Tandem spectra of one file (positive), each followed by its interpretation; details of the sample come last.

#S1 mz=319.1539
strong (>30%): 119.0856 [C9H11+] 145.1012 [C11H13+ loss of C7H10O5] 157.1012 [C12H13+ loss of C6H10O5] 159.0800 [C11H11O+ loss of C7H12O4] 171.0803 [C12H11O+ loss of C6H12O4] 171.1169 [C13H15+ loss of C5H8O5] 173.0964 [C12H13O+ loss of C6H10O4] 185.0966 [C13H13O+ loss of C5H10O4] 185.1326 [C14H17+ loss of C4H6O5] 187.1118 [C13H15O+ loss of C5H8O4] 189.0912 [C12H13O2+ loss of C6H10O3] 199.1116 [C14H15O+ loss of C4H8O4] 203.1061 213.0913 [C14H13O2+ loss of C4H10O3] 213.1273 [C15H17O+ loss of C3H6O4] 217.1220 [C14H17O2+ loss of C4H6O3] 227.1070 [C15H15O2+ loss of C3H8O3] 227.1433 [C16H19O+ loss of C2H4O4] 231.1005 241.1222 [C16H17O2+ loss of C2H6O3] 255.1379 [C17H19O2+ loss of CH2O2 + H2O] 259.0983 259.1343 [C16H19O3+ loss of C2H4O2] 273.1127 [C16H17O4+ loss of C2H6O] 273.1489 [C17H21O3+ loss of CH2O2] 287.1373 301.1441 [C18H21O4+ loss of H2O] 319.1562 [C18H23O5+ (precursor)]
medium (5-30%): 109.0655 [C7H9O+] 131.0858 [C10H11+ loss of C8H12O5] 133.1016 [C10H13+ loss of C8H10O5] 143.0856 [C11H11+ loss of C7H12O5] 159.1169 [C12H15+ loss of C6H8O5] 199.0768 [C13H11O2+ loss of C5H12O3] 231.1376 [C15H19O2+ loss of C3H4O3] 241.0848
What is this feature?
C18H23O5+; most likely C18H22O5 as [M+H]+. No structure assigned. Retention 5.1 min.

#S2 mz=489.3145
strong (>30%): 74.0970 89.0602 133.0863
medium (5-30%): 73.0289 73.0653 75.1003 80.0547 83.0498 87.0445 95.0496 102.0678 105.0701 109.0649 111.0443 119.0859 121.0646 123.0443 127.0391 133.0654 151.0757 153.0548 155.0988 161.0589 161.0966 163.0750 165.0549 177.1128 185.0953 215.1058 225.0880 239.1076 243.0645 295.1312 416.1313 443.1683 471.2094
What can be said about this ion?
Fragments with one fitting formula: 153.0548 C8H9O3+, 151.0757 C9H11O2+, 133.0863 C6H13O3+, 127.0391 C6H7O3+, 123.0443 C7H7O2+, 121.0646 C8H9O+, 119.0859 C9H11+, 111.0443 C6H7O2+, 109.0649 C7H9O+, 105.0701 C8H9+, 95.0496 C6H7O+, 89.0602 C4H9O2+, 87.0445 C4H7O2+, 83.0498 C5H7O+, 74.0970 C4H12N+, 73.0653 C4H9O+, 73.0289 C3H5O2+. Retention 4.9 min.

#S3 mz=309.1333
strong (>30%): 105.0704 [C8H9+] 107.0860 [C8H11+] 109.0652 [C7H9O+] 119.0858 [C9H11+ loss of C7H10O6] 133.1016 [C10H13+ loss of C6H8O6] 135.0806 [C9H11O+ loss of C7H10O5] 143.0856 [C11H11+ loss of C5H10O6] 145.1019 [C11H13+ loss of C5H8O6] 147.0804 [C10H11O+ loss of C6H10O5] 157.1012 [C12H13+ loss of C4H8O6] 159.0803 [C11H11O+ loss of C5H10O5] 159.1169 [C12H15+ loss of C4H6O6] 161.0601 [C10H9O2+ loss of C6H12O4] 161.0961 [C11H13O+ loss of C5H8O5] 171.0805 [C12H11O+ loss of C4H10O5] 171.1166 [C13H15+ loss of C3H6O6] 173.0969 [C12H13O+ loss of C4H8O5] 175.0751 [C11H11O2+ loss of C5H10O4] 175.1116 [C12H15O+ loss of C4H6O5] 185.0963 [C13H13O+ loss of C3H8O5] 187.1122 [C13H15O+ loss of C3H6O5] 189.0910 [C12H13O2+ loss of C4H8O4] 189.1273 [C13H17O+ loss of C3H4O5] 203.0699 [C12H11O3+ loss of C4H10O3] 203.1065 [C13H15O2+ loss of C3H6O4] 217.0857 [C13H13O3+ loss of C3H8O3] 217.1225 [C14H17O2+ loss of C2H4O4] 221.1150 231.1009 245.1174 [C15H17O3+ loss of CH2O2 + H2O] 249.1132 [C14H17O4+ loss of C2H4O2] 263.1282 [C15H19O4+ loss of CH2O2] 277.1081 [C15H17O5+ loss of CH4O] 291.1233 [C16H19O5+ loss of H2O] 309.1325 [C16H21O6+ (precursor)]
medium (5-30%): 213.0914 [C14H13O2+ loss of C2H8O4]
Best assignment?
C16H21O6+; most likely C16H20O6 as [M+H]+. No structure assigned. Retention 5.1 min.

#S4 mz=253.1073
strong (>30%): 105.0703 [C8H9+ loss of C5H8O5] 107.0860 [C8H11+ loss of C5H6O5] 119.0858 [C9H11+ loss of C4H6O5] 123.0806 [C8H11O+ loss of C5H6O4] 133.0651 [C9H9O+ loss of C4H8O4] 133.1015 [C10H13+ loss of C3H4O5] 135.0807 [C9H11O+ loss of C4H6O4] 147.0805 [C10H11O+ loss of C3H6O4] 149.0964 [C10H13O+ loss of C3H4O4] 151.0755 [C9H11O2+ loss of C4H6O3] 161.0958 [C11H13O+ loss of C2H4O4] 165.0912 [C10H13O2+ loss of C3H4O3] 175.0753 [C11H11O2+ loss of C2H6O3] 175.1122 [C12H15O+ loss of CH2O4] 179.0703 [C10H11O3+ loss of C3H6O2] 179.1062 [C11H15O2+ loss of C2H2O3] 193.0852 207.1001 225.1110
medium (5-30%): 69.0342 [C4H5O+ loss of C9H12O4] 91.0545 [C7H7+ loss of C6H10O5] 93.0703 [C7H9+ loss of C6H8O5] 95.0859 [C7H11+ loss of C6H6O5] 109.0652 [C7H9O+ loss of C6H8O4] 121.0650 [C8H9O+ loss of C5H8O4] 121.1017 [C9H13+ loss of C4H4O5] 137.0599 [C8H9O2+ loss of C5H8O3] 137.0962 [C9H13O+ loss of C4H4O4] 147.1169 [C11H15+ loss of C2H2O5] 161.0587 161.0736 165.0549 [C9H9O3+ loss of C4H8O2] 189.0911 [C12H13O2+ loss of CH2O2 + H2O] 193.1230 221.0820 [C12H13O4+ loss of CH4O] 235.1315
What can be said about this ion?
Composition C13H17O5+; not identified further. Retention 5.0 min.

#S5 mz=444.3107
strong (>30%): 74.0971 [C4H12N+] 444.3114 [C27H42NO4+ (precursor)]
medium (5-30%): 57.0706 [C4H9+] 232.1706 [C15H22NO+] 264.1960 [C16H26NO2+ loss of C11H16O2]
weak (<5%): 135.0806 [C9H11O+] 195.1024 [C11H15O3+]
Which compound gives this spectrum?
Tentative composition C27H42NO4+. Retention 5.2 min.

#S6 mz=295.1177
strong (>30%): 105.0703 [C8H9+ loss of C7H10O6] 107.0859 [C8H11+ loss of C7H8O6] 109.0653 [C7H9O+ loss of C8H10O5] 119.0859 [C9H11+ loss of C6H8O6] 133.0648 [C9H9O+ loss of C6H10O5] 133.1015 [C10H13+ loss of C5H6O6] 135.0806 [C9H11O+ loss of C6H8O5] 143.0859 [C11H11+ loss of C4H8O6] 145.1011 [C11H13+ loss of C4H6O6] 147.0803 [C10H11O+ loss of C5H8O5] 157.1012 [C12H13+ loss of C3H6O6] 159.0808 [C11H11O+ loss of C4H8O5] 161.0601 [C10H9O2+ loss of C5H10O4] 161.0960 [C11H13O+ loss of C4H6O5] 171.1167 [C13H15+ loss of C2H4O6] 173.0965 [C12H13O+ loss of C3H6O5] 175.0757 [C11H11O2+ loss of C4H8O4] 175.1116 [C12H15O+ loss of C3H4O5] 189.0912 [C12H13O2+ loss of C3H6O4] 189.1275 [C13H17O+ loss of C2H2O5] 203.0709 [C12H11O3+ loss of C3H8O3] 203.1065 [C13H15O2+ loss of C2H4O4] 207.0996 217.0856 [C13H13O3+ loss of C2H6O3] 217.1216 221.1149 231.1006 235.0947 235.1335 249.1100 263.0916 [C14H15O5+ loss of CH4O] 263.1278 295.1177 [C15H19O6+ (precursor)]
medium (5-30%): 121.0651 [C8H9O+ loss of C7H10O5] 171.0806 [C12H11O+ loss of C3H8O5] 193.0850
What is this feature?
C15H19O6+; most likely C15H18O6 as [M+H]+. No structure assigned. Retention 5.0 min.

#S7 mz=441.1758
strong (>30%): 74.0970
medium (5-30%): 75.1004 83.0493 [C5H7O+] 95.0492 [C6H7O+] 97.0651 [C6H9O+] 99.0445 [C5H7O2+] 107.0857 [C8H11+] 109.0653 [C7H9O+] 111.0444 [C6H7O2+] 123.0807 [C8H11O+] 135.0805 [C9H11O+] 137.0599 [C8H9O2+] 139.0757 [C8H11O2+] 151.0759 [C9H11O2+] 157.1012 [C12H13+] 169.1009 [C13H13+] 173.0957 [C12H13O+] 175.0758 [C11H11O2+] 179.0708 [C10H11O3+] 185.0960 [C13H13O+] 189.0909 [C12H13O2+] 193.0854 199.1124 [C14H15O+] 201.0913 [C13H13O2+] 205.0855 [C12H13O3+] 211.1118 [C15H15O+] 213.0910 [C14H13O2+] 215.0701 [C13H11O3+] 215.1069 [C14H15O2+] 219.1048 219.1307 225.0908 [C15H13O2+] 227.1067 [C15H15O2+] 259.0949 271.1330 [C17H19O3+ loss of C4H10O7] 299.1270
Identity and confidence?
Tentative composition C21H29O10+. A better scan would help confirm this. Retention 5.0 min.
Candidates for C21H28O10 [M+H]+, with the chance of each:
CC(=O)OCC12CC(OC(C)=O)C(C)=CC1OC1(O)C(O)C(OC(C)=O)C2(C)C12CO2 (0.11)
CC(=O)OCC12C(C=C(C)C(O)C1O)OC1C(OC(C)=O)C(OC(C)=O)C2(C)C12CO2 (0.07)
other (0.82)

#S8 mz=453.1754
strong (>30%): 74.0970 453.1770 [C22H29O10+ (precursor)]
medium (5-30%): 57.0706 [C4H9+] 69.0343 [C4H5O+] 81.0706 [C6H9+] 83.0497 [C5H7O+] 95.0496 [C6H7O+] 95.0860 [C7H11+] 107.0861 [C8H11+] 109.0653 [C7H9O+] 111.0444 [C6H7O2+] 114.0916 119.0860 [C9H11+] 121.0647 [C8H9O+] 123.0806 [C8H11O+] 135.0809 [C9H11O+] 147.0803 [C10H11O+] 159.0804 [C11H11O+] 163.0756 [C10H11O2+] 175.0754 [C11H11O2+] 179.0703 [C10H11O3+] 189.0910 [C12H13O2+] 197.0965 [C14H13O+] 201.0910 [C13H13O2+] 215.1060 219.7567 227.1075 [C15H15O2+] 229.0858 [C14H13O3+] 241.1238 [C16H17O2+] 255.1018 [C16H15O3+ loss of C6H14O7] 255.1374 269.1185 [C17H17O3+ loss of C5H12O7] 283.1332 [C18H19O3+ loss of C4H10O7] 297.1124 316.0816 348.1077
What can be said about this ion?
Tentative composition C22H29O10+. A better scan would help confirm this. Retention 5.2 min.

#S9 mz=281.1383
strong (>30%): 105.0702 [C8H9+ loss of C7H12O5] 107.0858 [C8H11+ loss of C7H10O5] 119.0858 [C9H11+ loss of C6H10O5] 133.1014 [C10H13+ loss of C5H8O5] 135.0805 [C9H11O+ loss of C6H10O4] 137.0598 [C8H9O2+ loss of C7H12O3] 147.0804 [C10H11O+ loss of C5H10O4] 157.1011 [C12H13+ loss of C3H8O5] 161.0598 [C10H9O2+ loss of C5H12O3] 161.0962 [C11H13O+ loss of C4H8O4] 175.0756 [C11H11O2+ loss of C4H10O3] 175.1118 [C12H15O+ loss of C3H6O4] 177.0913 [C11H13O2+ loss of C4H8O3] 177.1106 189.0908 [C12H13O2+ loss of C3H8O3] 203.0714 [C12H11O3+ loss of C3H10O2] 203.1066 [C13H15O2+ loss of C2H6O3] 217.1227 [C14H17O2+ loss of CH2O2 + H2O] 221.0794 221.1166 235.1335 [C14H19O3+ loss of CH2O2] 263.1289 [C15H19O4+ loss of H2O] 281.1402 [C15H21O5+ (precursor)]
medium (5-30%): 131.0856 [C10H11+ loss of C5H10O5] 133.0652 [C9H9O+ loss of C6H12O4] 147.1168 [C11H15+ loss of C4H6O5] 151.0755 [C9H11O2+ loss of C6H10O3] 153.0911 [C9H13O2+ loss of C6H8O3] 159.0804 [C11H11O+ loss of C4H10O4] 165.0907 [C10H13O2+ loss of C5H8O3] 179.0706 [C10H11O3+ loss of C5H10O2] 179.1065 [C11H15O2+ loss of C4H6O3] 189.1273 [C13H17O+ loss of C2H4O4] 193.0845 193.1222 [C12H17O2+ loss of C3H4O3] 207.0994
Identity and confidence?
C15H21O5+; most likely C15H20O5 as [M+H]+. No structure assigned. Retention 5.2 min.

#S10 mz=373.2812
strong (>30%): 373.2812 [C18H37N4O4+ (precursor)]
medium (5-30%): 74.0971 [C4H12N+] 98.0718 [C4H8N3+] 128.0821 [C5H10N3O+] 224.1759 [C12H22N3O+ loss of C6H15NO3] 355.2690
weak (<5%): 93.0703 [C7H9+] 95.0494 [C6H7O+] 95.0861 [C7H11+] 99.0444 [C5H7O2+] 99.0555 [C4H7N2O+] 107.0861 [C8H11+] 110.0714 [C5H8N3+] 119.0860 [C9H11+] 121.0649 [C8H9O+] 123.0808 [C8H11O+] 135.0806 [C9H11O+] 145.1014 [C11H13+] 147.0806 [C10H11O+] 150.1279 [C10H16N+] 157.1014 [C12H13+] 173.0959 [C12H13O+] 175.0758 [C11H11O2+ loss of C7H26N4O2] 183.1174 [C14H15+ loss of C4H22N4O4] 195.1168 [C15H15+ loss of C3H22N4O4] 197.0962 [C14H13O+ loss of C4H24N4O3] 211.1125 225.0906 239.1070 253.1224 259.2132 [C12H27N4O2+ loss of C6H10O2] 267.1014 267.1374 269.1974 [C13H25N4O2+ loss of C5H12O2] 313.1432 327.1597
What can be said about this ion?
C18H37N4O4+; most likely C18H36N4O4 as [M+H]+. No structure assigned. Retention 4.9 min.

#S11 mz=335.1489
strong (>30%): 69.0705 [C5H9+] 114.0916 131.1180 229.1225 [C15H17O2+ loss of C3H6O4] 267.2430 335.1496 [C18H23O6+ (precursor)]
medium (5-30%): 107.0858 [C8H11+] 119.0861 [C9H11+] 135.0805 [C9H11O+] 143.0856 [C11H11+ loss of C7H12O6] 143.1176 145.1010 [C11H13+ loss of C7H10O6] 157.1010 [C12H13+ loss of C6H10O6] 159.0805 [C11H11O+ loss of C7H12O5] 159.1167 [C12H15+ loss of C6H8O6] 161.0966 [C11H13O+ loss of C7H10O5] 171.1162 173.0963 [C12H13O+ loss of C6H10O5] 183.1170 [C14H15+ loss of C4H8O6] 187.0746 187.1121 [C13H15O+ loss of C5H8O5] 197.0965 [C14H13O+ loss of C4H10O5] 197.1646 199.1805 201.0906 [C13H13O2+ loss of C5H10O4] 201.1262 211.1118 [C15H15O+ loss of C3H8O5] 215.1063 [C14H15O2+ loss of C4H8O4] 229.0853 243.1004 243.1378 [C16H19O2+ loss of C2H4O4] 257.1183 [C16H17O3+ loss of C2H6O3] 271.1335 [C17H19O3+ loss of CH2O2 + H2O] 275.1290 [C16H19O4+ loss of C2H4O2] 289.1440 [C17H21O4+ loss of CH2O2] 317.1400 [C18H21O5+ loss of H2O]
Best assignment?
Composition C18H23O6+; not identified further. Retention 5.0 min.

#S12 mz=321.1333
strong (>30%): 164.0706 173.0964 [C12H13O+ loss of C5H8O5] 201.0910 [C13H13O2+ loss of C4H8O4] 215.1066 [C14H15O2+ loss of C3H6O4] 229.1222 [C15H17O2+ loss of C2H4O4] 243.1019 [C15H15O3+ loss of C2H6O3] 321.1327 [C17H21O6+ (precursor)]
medium (5-30%): 107.0859 [C8H11+] 109.0651 [C7H9O+] 119.0858 [C9H11+] 136.0757 138.0916 145.1012 [C11H13+ loss of C6H8O6] 147.0806 [C10H11O+ loss of C7H10O5] 152.0704 157.1011 [C12H13+ loss of C5H8O6] 159.0805 [C11H11O+ loss of C6H10O5] 159.1169 [C12H15+ loss of C5H6O6] 161.0965 [C11H13O+ loss of C6H8O5] 171.1169 [C13H15+ loss of C4H6O6] 175.0750 [C11H11O2+ loss of C6H10O4] 177.0907 [C11H13O2+ loss of C6H8O4] 187.0752 [C12H11O2+ loss of C5H10O4] 187.1117 [C13H15O+ loss of C4H6O5] 201.1270 [C14H17O+ loss of C3H4O5] 203.1057 215.0709 [C13H11O3+ loss of C4H10O3] 215.1421 219.1011 229.0856 [C14H13O3+ loss of C3H8O3] 257.1177 [C16H17O3+ loss of CH2O2 + H2O] 257.1534 261.1134 [C15H17O4+ loss of C2H4O2] 275.1289 [C16H19O4+ loss of CH2O2] 303.1252 303.1565
Annotation?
C17H21O6+; most likely C17H20O6 as [M+H]+. No structure assigned. Retention 5.2 min.

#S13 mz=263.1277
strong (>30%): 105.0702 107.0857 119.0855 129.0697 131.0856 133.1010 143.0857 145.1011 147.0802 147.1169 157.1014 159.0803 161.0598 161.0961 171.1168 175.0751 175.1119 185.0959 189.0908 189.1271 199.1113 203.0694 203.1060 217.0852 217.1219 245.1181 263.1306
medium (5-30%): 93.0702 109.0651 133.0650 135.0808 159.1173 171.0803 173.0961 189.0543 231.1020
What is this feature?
Losses from the precursor: H2O to 245.1181, CH2O2 to 217.1219, C2H4O2 to 203.1060, C2H2O3 to 189.1271. Fragments with one fitting formula: 173.0961 C12H13O+, 171.1168 C13H15+, 161.0961 C11H13O+, 159.1173 C12H15+, 157.1014 C12H13+, 147.1169 C11H15+, 145.1011 C11H13+, 143.0857 C11H11+, 135.0808 C9H11O+, 131.0856 C10H11+, 129.0697 C10H9+, 119.0855 C9H11+, 109.0651 C7H9O+, 107.0857 C8H11+, 105.0702 C8H9+, 93.0702 C7H9+. Retention 5.3 min.

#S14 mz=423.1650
strong (>30%): 74.0970 89.0603 [C4H9O2+] 133.0863 [C6H13O3+] 196.1331 197.1365 423.1666 [C21H27O9+ (precursor)]
medium (5-30%): 73.0289 [C3H5O2+] 83.0495 [C5H7O+] 93.0703 [C7H9+] 95.0496 [C6H7O+] 102.0680 105.0702 [C8H9+] 109.0649 [C7H9O+] 135.0805 [C9H11O+] 145.1009 [C11H13+] 147.0803 [C10H11O+] 163.0759 [C10H11O2+] 175.0755 [C11H11O2+] 181.0853 189.0913 [C12H13O2+] 201.0913 [C13H13O2+] 211.1112 213.0909 [C14H13O2+] 217.7841 227.1067 [C15H15O2+ loss of C6H12O7] 229.1227 [C15H17O2+ loss of C6H10O7] 239.1061 243.1014 [C15H15O3+ loss of C6H12O6] 257.1162 285.1115 299.1281 [C18H19O4+ loss of C3H8O5] 313.1436 [C19H21O4+ loss of C2H6O5] 317.1391 [C18H21O5+ loss of C3H6O4] 327.1225 [C19H19O5+ loss of C2H8O4] 345.1340 [C19H21O6+ loss of C2H6O3] 363.1490
What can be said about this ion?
Tentative composition C21H27O9+. Retention 4.9 min.

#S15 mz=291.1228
strong (>30%): 105.0704 [C8H9+ loss of C8H10O5] 119.0858 [C9H11+ loss of C7H8O5] 131.0855 [C10H11+ loss of C6H8O5] 143.0855 [C11H11+ loss of C5H8O5] 145.1012 [C11H13+ loss of C5H6O5] 157.1013 [C12H13+ loss of C4H6O5] 159.0802 [C11H11O+ loss of C5H8O4] 159.1162 [C12H15+ loss of C4H4O5] 161.0963 [C11H13O+ loss of C5H6O4] 171.0808 [C12H11O+ loss of C4H8O4] 171.1171 [C13H15+ loss of C3H4O5] 175.0753 [C11H11O2+ loss of C5H8O3] 175.1119 [C12H15O+ loss of C4H4O4] 185.0959 [C13H13O+ loss of C3H6O4] 189.0912 [C12H13O2+ loss of C4H6O3] 199.1119 [C14H15O+ loss of C2H4O4] 203.0697 203.1058 213.0906 [C14H13O2+ loss of C2H6O3] 217.0853 217.1211 227.1069 [C15H15O2+ loss of CH2O2 + H2O] 231.1007 245.1166 291.1244 [C16H19O5+ (precursor)]
medium (5-30%): 147.0804 [C10H11O+ loss of C6H8O4] 173.0970 [C12H13O+ loss of C4H6O4] 185.1328 [C14H17+ loss of C2H2O5] 187.1118 [C13H15O+ loss of C3H4O4] 199.0753 [C13H11O2+ loss of C3H8O3] 213.1264 231.0632 231.1359 245.1530 273.1135 [C16H17O4+ loss of H2O] 273.1497
Best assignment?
C16H19O5+; most likely C16H18O5 as [M+H]+. No structure assigned. Retention 4.9 min.

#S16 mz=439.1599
strong (>30%): 74.0970 149.1198 218.1943
medium (5-30%): 69.0340 [C4H5O+] 83.0497 [C5H7O+] 95.0496 [C6H7O+] 107.0858 [C8H11+] 109.0651 [C7H9O+] 121.0649 [C8H9O+] 123.0805 [C8H11O+] 131.0855 [C10H11+] 143.0859 [C11H11+] 147.0806 [C10H11O+] 149.0962 [C10H13O+] 157.1012 [C12H13+] 159.0807 [C11H11O+] 161.0598 [C10H9O2+] 163.0755 [C10H11O2+] 173.0964 [C12H13O+] 189.0915 [C12H13O2+] 191.1073 [C12H15O2+] 199.0759 [C13H11O2+] 203.1067 [C13H15O2+] 211.1120 [C15H15O+] 213.0912 [C14H13O2+] 213.1272 [C15H17O+] 218.2193 227.1063 [C15H15O2+] 231.1012 [C14H15O3+] 241.1222 [C16H17O2+ loss of C5H10O8] 245.1170 [C15H17O3+ loss of C6H10O7] 253.1225 [C17H17O2+ loss of C4H10O8] 257.1183 [C16H17O3+ loss of C5H10O7] 273.1132 [C16H17O4+ loss of C5H10O6] 361.1266 421.3231
Which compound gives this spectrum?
Tentative composition C21H27O10+. Retention 4.8 min.

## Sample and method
Source given for the study: environmental samples
Mass spectrometer: Q Exactive HF
Preparation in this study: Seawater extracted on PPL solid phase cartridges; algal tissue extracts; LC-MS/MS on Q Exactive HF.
This injection: material: seawater dissolved organic matter; setting: kelp forest site 1; water position: Benthos; extract: PPL solid phase extraction
Dataset: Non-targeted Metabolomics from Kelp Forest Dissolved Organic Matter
